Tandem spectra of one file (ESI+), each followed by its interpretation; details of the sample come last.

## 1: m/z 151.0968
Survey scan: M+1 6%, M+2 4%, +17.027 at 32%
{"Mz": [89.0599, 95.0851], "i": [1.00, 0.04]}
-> [M+H]+ of C6H14O4; a weak lead is Triethylene glycol, OCCOCCOCCO or something close to it. Class: Organooxygen compounds. Estimated probability 0.51. Elutes at 124 s. CE 30.
Peaks: 89.0599 C4H9O2+
Chance of each structure for C6H14O4 [M+H]+: Triethylene glycol, OCCOCCOCCO (46%); other (54%)

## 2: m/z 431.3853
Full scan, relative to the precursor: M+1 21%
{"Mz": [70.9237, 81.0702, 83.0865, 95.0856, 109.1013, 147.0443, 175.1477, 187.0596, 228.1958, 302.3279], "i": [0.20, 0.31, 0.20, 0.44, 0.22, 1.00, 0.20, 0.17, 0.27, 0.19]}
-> Ion formula probably C24H51N2O4+. This scan alone may not settle the call. Estimated probability 0.69. Elutes at 124 s. CE 30.
Peaks: 81.0702 C6H9+; 83.0865 C6H11+; 95.0856 C7H11+; 109.1013 C8H13+; 175.1477 C13H19+; 228.1958 C13H26NO2+

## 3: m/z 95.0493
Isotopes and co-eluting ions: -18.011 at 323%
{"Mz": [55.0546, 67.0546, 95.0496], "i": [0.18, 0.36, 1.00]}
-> Composition C6H7O+; not identified further. This scan alone may not settle the call. Estimated probability 0.94. Elutes at 125 s. CE 30.
Peaks: 67.0546 C5H7+; 95.0496 precursor

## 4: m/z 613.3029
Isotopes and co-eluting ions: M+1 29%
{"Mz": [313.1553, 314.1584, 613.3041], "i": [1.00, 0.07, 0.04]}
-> [M+H]+ of C35H40N4O6; a weak lead is C=CC1=C(C)C(=Cc2[nH]c(Cc3[nH]c(C=C4NC(=O)C(C=C)=C4C)c(C)c3CCC(=O)OC)c(CCC(=O)OC)c2C)NC1=O or something close to it. Class: Tetrapyrroles and derivatives. Estimated probability 0.51. Elutes at 126 s. CE 30.
Peaks: 313.1553 C18H21N2O3+; 613.3041 precursor
Chance of each structure for C35H40N4O6 [M+H]+: C=CC1=C(C)C(=Cc2[nH]c(Cc3[nH]c(C=C4NC(=O)C(C)=C4C=C)c(C)c3CCC(=O)OC)c(CCC(=O)OC)c2C)NC1=O (30%); C=CC1=C(C)C(=O)NC1=Cc1[nH]c(Cc2[nH]c(C=C3NC(=O)C(C)=C3C=C)c(C)c2CCC(=O)OC)c(CCC(=O)OC)c1C (17%); C=CC1=C(C)C(=Cc2[nH]c(Cc3[nH]c(C=C4NC(=O)C(C=C)=C4C)c(C)c3C(C)CC(=O)O)c(C(C)CC(=O)O)c2C)NC1=O (8%); C=CC1=C(C)C(=Cc2[nH]c(Cc3[nH]c(C=C4NC(=O)C(C=C)=C4C)c(C)c3CCC(=O)OC)c(CCC(=O)OC)c2C)NC1=O (7%); C=CC1=C(C)C(=O)NC1=Cc1[nH]c(Cc2[nH]c(C=C3NC(=O)C(C)=C3C=C)c(C)c2CC(C)C(=O)O)c(CC(C)C(=O)O)c1C (4%); other (34%)

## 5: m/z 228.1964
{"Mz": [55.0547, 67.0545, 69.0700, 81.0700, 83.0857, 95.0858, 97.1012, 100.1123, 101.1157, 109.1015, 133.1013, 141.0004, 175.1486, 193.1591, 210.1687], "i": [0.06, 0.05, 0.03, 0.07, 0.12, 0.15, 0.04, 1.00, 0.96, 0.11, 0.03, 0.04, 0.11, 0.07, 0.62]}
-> [M+H]+ of C13H25NO2; a weak lead is 13-aminotridec-8-enoic acid, NCCCCC=CCCCCCCC(=O)O or something close to it. The spectrum may be mixed. Elutes at 127 s. CE 30.

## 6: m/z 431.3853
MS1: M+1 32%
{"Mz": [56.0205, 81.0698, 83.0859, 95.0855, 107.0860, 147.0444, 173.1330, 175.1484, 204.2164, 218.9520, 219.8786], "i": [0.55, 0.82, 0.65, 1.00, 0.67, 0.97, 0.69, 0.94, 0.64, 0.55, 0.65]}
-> Ion formula probably C24H51N2O4+. This scan alone may not settle the call. Estimated probability 0.69. Elutes at 128 s. CE 30.
Peaks: 81.0698 C6H9+; 83.0859 C6H11+; 95.0855 C7H11+; 107.0860 C8H11+; 173.1330 C13H17+; 175.1484 C13H19+

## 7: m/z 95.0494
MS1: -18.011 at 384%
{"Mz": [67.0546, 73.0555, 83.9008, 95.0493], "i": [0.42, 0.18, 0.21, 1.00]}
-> Ion formula probably C6H7O+. Estimated probability 0.83. Elutes at 128 s. CE 30.
Peaks: 67.0546 C5H7+; 95.0493 precursor

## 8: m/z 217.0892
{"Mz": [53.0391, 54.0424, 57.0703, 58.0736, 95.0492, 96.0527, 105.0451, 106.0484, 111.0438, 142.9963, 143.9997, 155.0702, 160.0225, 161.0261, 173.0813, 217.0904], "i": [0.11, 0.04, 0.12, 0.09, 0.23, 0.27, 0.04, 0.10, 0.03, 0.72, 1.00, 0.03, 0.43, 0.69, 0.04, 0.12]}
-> Reads as magnesium adduct ion (MgC4H16N3O4Na+). Estimated probability 0.55. Elutes at 129 s. CE 30.

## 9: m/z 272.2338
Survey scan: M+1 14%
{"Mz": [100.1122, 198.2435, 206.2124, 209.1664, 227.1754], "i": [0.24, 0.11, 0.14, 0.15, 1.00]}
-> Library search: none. Formula candidates: C14H30N3O2+ (57% of fragment height). Top candidate: [M+H]+ of C14H29N3O2. Under C14H30N3O2+: main product ions: 227.1754 C12H23N2O2+, 100.1122 C6H14N+. Precursor loses C2H7N to 227.1754. Elutes at 129 s. CE 30.

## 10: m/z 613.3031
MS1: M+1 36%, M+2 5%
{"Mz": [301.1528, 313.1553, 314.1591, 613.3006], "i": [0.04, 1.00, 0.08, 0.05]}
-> [M+H]+ of C35H40N4O6; a weak lead is C=CC1=C(C)C(=Cc2[nH]c(Cc3[nH]c(C=C4NC(=O)C(C=C)=C4C)c(C)c3CCC(=O)OC)c(CCC(=O)OC)c2C)NC1=O or something close to it. Class: Tetrapyrroles and derivatives. Estimated probability 0.51. Elutes at 129 s. CE 30.
Peaks: 313.1553 C18H21N2O3+; 613.3006 precursor
Chance of each structure for C35H40N4O6 [M+H]+: C=CC1=C(C)C(=Cc2[nH]c(Cc3[nH]c(C=C4NC(=O)C(C)=C4C=C)c(C)c3CCC(=O)OC)c(CCC(=O)OC)c2C)NC1=O (30%); C=CC1=C(C)C(=O)NC1=Cc1[nH]c(Cc2[nH]c(C=C3NC(=O)C(C)=C3C=C)c(C)c2CCC(=O)OC)c(CCC(=O)OC)c1C (17%); C=CC1=C(C)C(=Cc2[nH]c(Cc3[nH]c(C=C4NC(=O)C(C=C)=C4C)c(C)c3C(C)CC(=O)O)c(C(C)CC(=O)O)c2C)NC1=O (8%); C=CC1=C(C)C(=Cc2[nH]c(Cc3[nH]c(C=C4NC(=O)C(C=C)=C4C)c(C)c3CCC(=O)OC)c(CCC(=O)OC)c2C)NC1=O (7%); C=CC1=C(C)C(=O)NC1=Cc1[nH]c(Cc2[nH]c(C=C3NC(=O)C(C)=C3C=C)c(C)c2CC(C)C(=O)O)c(CC(C)C(=O)O)c1C (4%); other (34%)

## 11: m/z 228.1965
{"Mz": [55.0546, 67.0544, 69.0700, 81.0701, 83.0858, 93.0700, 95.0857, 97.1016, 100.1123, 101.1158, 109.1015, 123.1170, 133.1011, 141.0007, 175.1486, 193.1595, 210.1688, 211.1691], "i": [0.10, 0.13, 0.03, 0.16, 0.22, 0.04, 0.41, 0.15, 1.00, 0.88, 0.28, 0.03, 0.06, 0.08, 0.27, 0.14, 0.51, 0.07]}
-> [M+H]+ of C13H25NO2; a weak lead is 13-aminotridec-8-enoic acid, NCCCCC=CCCCCCCC(=O)O or something close to it. Estimated probability 0.67. The spectrum may be mixed. Elutes at 130 s. CE 30.
Peaks: 55.0546 C4H7+; 67.0544 C5H7+; 81.0701 C6H9+; 83.0858 C6H11+; 95.0857 C7H11+; 97.1016 C7H13+; 100.1123 C6H14N+; 109.1015 C8H13+; 133.1011 C10H13+; 175.1486 C13H19+; 193.1595 C13H21O+; 211.1691 C13H23O2+
Chance of each structure for C13H25NO2 [M+H]+: 13-aminotridec-8-enoic acid, NCCCCC=CCCCCCCC(=O)O (67%); other (33%)

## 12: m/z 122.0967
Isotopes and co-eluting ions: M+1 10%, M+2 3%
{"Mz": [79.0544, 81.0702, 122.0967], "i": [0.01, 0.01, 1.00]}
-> Composition C8H12N+; not identified further. This scan alone may not settle the call. Estimated probability 0.98. Elutes at 132 s. CE 30.
Peaks: 79.0544 C6H7+; 81.0702 C6H9+; 122.0967 precursor

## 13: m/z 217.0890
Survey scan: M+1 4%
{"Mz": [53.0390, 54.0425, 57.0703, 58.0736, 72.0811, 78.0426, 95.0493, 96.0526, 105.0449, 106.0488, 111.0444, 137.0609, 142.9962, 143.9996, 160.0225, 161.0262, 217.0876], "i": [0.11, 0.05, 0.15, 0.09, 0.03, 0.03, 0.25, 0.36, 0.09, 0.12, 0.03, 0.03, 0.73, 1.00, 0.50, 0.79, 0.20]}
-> Reads as magnesium adduct ion (MgC4H16N3O4Na+). Estimated probability 0.55. Elutes at 132 s. CE 30.

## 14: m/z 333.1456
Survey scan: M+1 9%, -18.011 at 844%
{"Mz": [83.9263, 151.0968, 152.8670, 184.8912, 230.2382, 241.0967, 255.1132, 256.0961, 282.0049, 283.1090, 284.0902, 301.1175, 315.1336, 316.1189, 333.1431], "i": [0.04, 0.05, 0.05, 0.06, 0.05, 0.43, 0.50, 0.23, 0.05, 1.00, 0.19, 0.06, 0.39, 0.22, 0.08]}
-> C17H21N2O5+; most likely C17H20N2O5 as [M+H]+. No structure assigned. Estimated probability 0.82. Elutes at 132 s. CE 30.
Peaks: 151.0968 C6H15O4+; 255.1132 C15H15N2O2+; 283.1090 C16H15N2O3+; 316.1189 C17H18NO5+; 333.1431 precursor

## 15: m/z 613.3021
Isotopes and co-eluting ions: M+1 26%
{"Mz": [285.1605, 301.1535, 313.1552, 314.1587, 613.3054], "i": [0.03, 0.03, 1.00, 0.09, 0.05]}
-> [M+H]+ of C35H40N4O6; a weak lead is C=CC1=C(C)C(=Cc2[nH]c(Cc3[nH]c(C=C4NC(=O)C(C=C)=C4C)c(C)c3CCC(=O)OC)c(CCC(=O)OC)c2C)NC1=O or something close to it. Class: Tetrapyrroles and derivatives. Estimated probability 0.51. Elutes at 133 s. CE 30.
Peaks: 313.1552 C18H21N2O3+; 613.3054 precursor
Chance of each structure for C35H40N4O6 [M+H]+: C=CC1=C(C)C(=Cc2[nH]c(Cc3[nH]c(C=C4NC(=O)C(C)=C4C=C)c(C)c3CCC(=O)OC)c(CCC(=O)OC)c2C)NC1=O (30%); C=CC1=C(C)C(=O)NC1=Cc1[nH]c(Cc2[nH]c(C=C3NC(=O)C(C)=C3C=C)c(C)c2CCC(=O)OC)c(CCC(=O)OC)c1C (17%); C=CC1=C(C)C(=Cc2[nH]c(Cc3[nH]c(C=C4NC(=O)C(C=C)=C4C)c(C)c3C(C)CC(=O)O)c(C(C)CC(=O)O)c2C)NC1=O (8%); C=CC1=C(C)C(=Cc2[nH]c(Cc3[nH]c(C=C4NC(=O)C(C=C)=C4C)c(C)c3CCC(=O)OC)c(CCC(=O)OC)c2C)NC1=O (7%); C=CC1=C(C)C(=O)NC1=Cc1[nH]c(Cc2[nH]c(C=C3NC(=O)C(C)=C3C=C)c(C)c2CC(C)C(=O)O)c(CC(C)C(=O)O)c1C (4%); other (34%)

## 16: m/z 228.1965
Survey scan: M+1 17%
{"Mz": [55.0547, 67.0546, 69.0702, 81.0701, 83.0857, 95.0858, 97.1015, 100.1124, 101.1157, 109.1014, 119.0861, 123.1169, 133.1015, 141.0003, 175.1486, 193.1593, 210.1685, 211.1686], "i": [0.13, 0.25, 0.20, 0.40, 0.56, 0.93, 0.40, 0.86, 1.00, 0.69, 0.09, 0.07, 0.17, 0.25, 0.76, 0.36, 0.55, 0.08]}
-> C13H26NO2+; most likely C13H25NO2 as [M+H]+. No structure assigned. Estimated probability 0.85. Elutes at 133 s. CE 30.
Peaks: 55.0547 C4H7+; 67.0546 C5H7+; 69.0702 C5H9+; 81.0701 C6H9+; 83.0857 C6H11+; 95.0858 C7H11+; 97.1015 C7H13+; 100.1124 C6H14N+; 109.1014 C8H13+; 119.0861 C9H11+; 123.1169 C9H15+; 133.1015 C10H13+; 175.1486 C13H19+; 193.1593 C13H21O+
Chance of each structure for C13H25NO2 [M+H]+: 13-aminotridec-8-enoic acid, NCCCCC=CCCCCCCC(=O)O (42%); other (58%)

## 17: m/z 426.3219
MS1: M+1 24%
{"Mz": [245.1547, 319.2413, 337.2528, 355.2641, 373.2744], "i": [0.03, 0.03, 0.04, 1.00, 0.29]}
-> [M+NH4]+ of C24H40O5; best candidate, uncertain: cholic acid, CC(CCC(=O)O)C1CCC2C3C(O)CC4CC(O)CCC4(C)C3CC(O)C12C. Class: Steroids and steroid derivatives. Estimated probability 0.64. Elutes at 134 s. CE 30.
Peaks: 337.2528 C24H33O+; 355.2641 C24H35O2+; 373.2744 C24H37O3+
Chance of each structure for C24H40O5 [M+NH4]+: cholic acid, CC(CCC(=O)O)C1CCC2C3C(O)CC4CC(O)CCC4(C)C3CC(O)C12C (64%); avicholic acid, CC(CCC(=O)O)C1C(O)CC2C3C(O)CC4CC(O)CCC4(C)C3CCC21C (4%); other (32%)

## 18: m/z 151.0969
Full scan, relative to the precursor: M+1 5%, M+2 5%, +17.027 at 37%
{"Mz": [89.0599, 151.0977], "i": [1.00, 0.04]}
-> Likely Triethylene glycol, OCCOCCOCCO (C6H14O4, [M+H]+). Class: Organooxygen compounds. Estimated probability 0.81. Elutes at 135 s. CE 30.
Peaks: 89.0599 C4H9O2+; 151.0977 precursor
Chance of each structure for C6H14O4 [M+H]+: Triethylene glycol, OCCOCCOCCO (81%); other (19%)

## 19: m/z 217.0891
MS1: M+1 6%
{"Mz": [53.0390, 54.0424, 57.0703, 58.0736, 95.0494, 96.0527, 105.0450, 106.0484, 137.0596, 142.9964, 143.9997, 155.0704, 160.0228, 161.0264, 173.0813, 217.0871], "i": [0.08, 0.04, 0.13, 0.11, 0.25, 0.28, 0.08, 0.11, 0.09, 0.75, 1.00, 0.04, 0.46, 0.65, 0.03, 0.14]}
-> Reads as magnesium adduct ion (MgC4H16N3O4Na+). Estimated probability 0.55. Elutes at 135 s. CE 30.

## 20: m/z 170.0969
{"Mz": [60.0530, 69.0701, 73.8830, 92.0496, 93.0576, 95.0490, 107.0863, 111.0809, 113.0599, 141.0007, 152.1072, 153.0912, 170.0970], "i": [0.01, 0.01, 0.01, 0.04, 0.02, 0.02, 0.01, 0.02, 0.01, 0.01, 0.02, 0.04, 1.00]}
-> Composition C12H12N+; not identified further. The spectrum may be mixed. Elutes at 136 s. CE 30.

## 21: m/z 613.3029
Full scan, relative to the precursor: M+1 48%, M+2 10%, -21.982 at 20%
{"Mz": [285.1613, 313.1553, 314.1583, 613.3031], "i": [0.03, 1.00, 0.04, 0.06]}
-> [M+H]+ of C35H40N4O6; a weak lead is C=CC1=C(C)C(=Cc2[nH]c(Cc3[nH]c(C=C4NC(=O)C(C=C)=C4C)c(C)c3CCC(=O)OC)c(CCC(=O)OC)c2C)NC1=O or something close to it. Class: Tetrapyrroles and derivatives. Estimated probability 0.51. Elutes at 137 s. CE 30.
Peaks: 313.1553 C18H21N2O3+; 613.3031 precursor
Chance of each structure for C35H40N4O6 [M+H]+: C=CC1=C(C)C(=Cc2[nH]c(Cc3[nH]c(C=C4NC(=O)C(C)=C4C=C)c(C)c3CCC(=O)OC)c(CCC(=O)OC)c2C)NC1=O (30%); C=CC1=C(C)C(=O)NC1=Cc1[nH]c(Cc2[nH]c(C=C3NC(=O)C(C)=C3C=C)c(C)c2CCC(=O)OC)c(CCC(=O)OC)c1C (17%); C=CC1=C(C)C(=Cc2[nH]c(Cc3[nH]c(C=C4NC(=O)C(C=C)=C4C)c(C)c3C(C)CC(=O)O)c(C(C)CC(=O)O)c2C)NC1=O (8%); C=CC1=C(C)C(=Cc2[nH]c(Cc3[nH]c(C=C4NC(=O)C(C=C)=C4C)c(C)c3CCC(=O)OC)c(CCC(=O)OC)c2C)NC1=O (7%); C=CC1=C(C)C(=O)NC1=Cc1[nH]c(Cc2[nH]c(C=C3NC(=O)C(C)=C3C=C)c(C)c2CC(C)C(=O)O)c(CC(C)C(=O)O)c1C (4%); other (34%)

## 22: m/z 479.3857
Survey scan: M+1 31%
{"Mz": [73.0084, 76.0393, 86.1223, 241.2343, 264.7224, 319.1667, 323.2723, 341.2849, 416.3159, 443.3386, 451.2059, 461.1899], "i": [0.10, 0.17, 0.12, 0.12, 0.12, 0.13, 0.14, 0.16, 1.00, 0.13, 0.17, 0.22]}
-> Ion formula probably C28H51N2O4+. This scan alone may not settle the call. Elutes at 138 s. CE 30.

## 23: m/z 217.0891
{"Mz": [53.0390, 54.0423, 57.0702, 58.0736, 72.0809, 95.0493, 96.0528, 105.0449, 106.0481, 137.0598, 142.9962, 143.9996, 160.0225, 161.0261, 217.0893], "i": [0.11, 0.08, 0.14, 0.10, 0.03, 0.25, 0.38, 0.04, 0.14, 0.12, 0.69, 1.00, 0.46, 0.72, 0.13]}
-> Reads as magnesium adduct ion (MgC4H16N3O4Na+). Estimated probability 0.55. Elutes at 139 s. CE 30.

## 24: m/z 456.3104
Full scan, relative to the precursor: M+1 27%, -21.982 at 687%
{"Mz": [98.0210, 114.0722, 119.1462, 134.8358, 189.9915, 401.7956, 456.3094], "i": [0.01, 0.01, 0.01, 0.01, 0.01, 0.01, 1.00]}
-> Composition C26H43NNaO4+; not identified further. Another ion of the same compound would help confirm this. Elutes at 140 s. CE 30.

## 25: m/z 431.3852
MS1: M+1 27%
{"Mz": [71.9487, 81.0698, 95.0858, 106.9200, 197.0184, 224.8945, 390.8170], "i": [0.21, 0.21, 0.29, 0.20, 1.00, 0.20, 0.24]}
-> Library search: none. Formula: undetermined. Fragments with one fitting formula: 95.0858 C7H11+, 81.0698 C6H9+. Elutes at 142 s. CE 30.

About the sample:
Species: Homo sapiens
Mass spectrometer: Thermo Q Exactive Plus Orbitrap
Method: HILIC, positive mode
Material: jejunum lumen supernatant
Time: time point 3
This injection: factor: Time point 3
Project: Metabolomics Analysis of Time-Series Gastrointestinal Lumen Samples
